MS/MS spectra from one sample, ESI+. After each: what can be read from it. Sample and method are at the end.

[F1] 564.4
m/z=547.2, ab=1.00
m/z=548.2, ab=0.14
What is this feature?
Ion formula C24H54NO13+; adduct and structure open. This scan alone may not settle the call. RT 2534 s. CE 35.

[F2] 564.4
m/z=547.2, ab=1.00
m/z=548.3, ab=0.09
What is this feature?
Ion formula C24H54NO13+; adduct and structure open. This scan alone may not settle the call. RT 2535 s. CE 35.

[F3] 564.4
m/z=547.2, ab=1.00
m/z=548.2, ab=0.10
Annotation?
Ion formula C24H54NO13+; adduct and structure open. This scan alone may not settle the call. RT 2537 s. CE 35.

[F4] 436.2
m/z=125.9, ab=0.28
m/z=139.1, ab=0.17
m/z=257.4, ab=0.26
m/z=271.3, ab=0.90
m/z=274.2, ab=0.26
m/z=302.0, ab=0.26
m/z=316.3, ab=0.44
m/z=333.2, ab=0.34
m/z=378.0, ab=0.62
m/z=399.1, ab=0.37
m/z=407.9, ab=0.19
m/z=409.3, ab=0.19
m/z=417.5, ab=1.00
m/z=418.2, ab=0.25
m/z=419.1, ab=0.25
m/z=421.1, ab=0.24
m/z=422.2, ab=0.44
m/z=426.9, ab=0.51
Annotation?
Tentative composition C19H34NO10+. This spectrum alone may not be enough to confirm it. RT 2544 s. CE 35.

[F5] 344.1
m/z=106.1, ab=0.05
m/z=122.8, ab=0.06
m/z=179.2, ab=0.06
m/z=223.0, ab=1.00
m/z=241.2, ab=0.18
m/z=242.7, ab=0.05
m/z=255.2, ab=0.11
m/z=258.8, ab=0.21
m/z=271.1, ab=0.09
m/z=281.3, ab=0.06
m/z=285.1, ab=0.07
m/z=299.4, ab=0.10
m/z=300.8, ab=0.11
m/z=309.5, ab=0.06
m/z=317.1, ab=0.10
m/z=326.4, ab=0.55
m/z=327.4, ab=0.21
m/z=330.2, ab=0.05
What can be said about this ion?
Ion formula C15H22NO8+; adduct and structure open. This scan alone may not settle the call. RT 2547 s. CE 35.

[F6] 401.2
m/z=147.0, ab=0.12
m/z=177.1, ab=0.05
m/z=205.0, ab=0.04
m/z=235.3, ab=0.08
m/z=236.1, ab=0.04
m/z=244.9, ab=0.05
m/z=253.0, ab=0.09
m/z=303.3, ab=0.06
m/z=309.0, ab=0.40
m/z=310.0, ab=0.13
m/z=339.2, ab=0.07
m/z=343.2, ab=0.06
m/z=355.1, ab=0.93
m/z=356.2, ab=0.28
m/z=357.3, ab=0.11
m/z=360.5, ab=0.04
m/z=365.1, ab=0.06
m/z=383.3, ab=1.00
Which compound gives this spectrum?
Tentative composition C19H29O9+. This spectrum alone may not be enough to confirm it. RT 2548 s. CE 35.

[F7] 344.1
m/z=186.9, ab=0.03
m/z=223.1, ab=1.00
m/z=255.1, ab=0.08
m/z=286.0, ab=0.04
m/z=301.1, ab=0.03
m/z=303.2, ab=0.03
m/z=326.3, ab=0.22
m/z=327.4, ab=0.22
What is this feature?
Ion formula C15H22NO8+; adduct and structure open. This scan alone may not settle the call. RT 2549 s. CE 35.

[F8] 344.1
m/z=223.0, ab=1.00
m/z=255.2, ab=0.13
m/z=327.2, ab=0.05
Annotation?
Ion formula C15H22NO8+; adduct and structure open. This scan alone may not settle the call. RT 2550 s. CE 35.

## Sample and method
Listed for the study as a whole: Petroselinum crispum, blank sample
Instrument: LTQ-FT (Thermo Fisher Scientific)
Sample: organism: Petroselinum crispum; treatment: greenhouse grown, 15N labeled; tissue: shoot; cultivar: Paramount
Project: LC-MS analysis of parsley
Accession: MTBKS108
